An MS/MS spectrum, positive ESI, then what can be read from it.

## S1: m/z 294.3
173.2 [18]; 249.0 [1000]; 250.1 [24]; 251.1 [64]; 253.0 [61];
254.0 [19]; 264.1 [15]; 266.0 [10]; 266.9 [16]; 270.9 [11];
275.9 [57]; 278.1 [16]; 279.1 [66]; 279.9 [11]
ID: Tentative composition C15H36NO4+. The call may need more than this one scan. RT = 452 s Energy setting: 35.

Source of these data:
Mass spectrometer: LTQ-FT (Thermo Fisher Scientific)
This injection: blank or medium control
Title: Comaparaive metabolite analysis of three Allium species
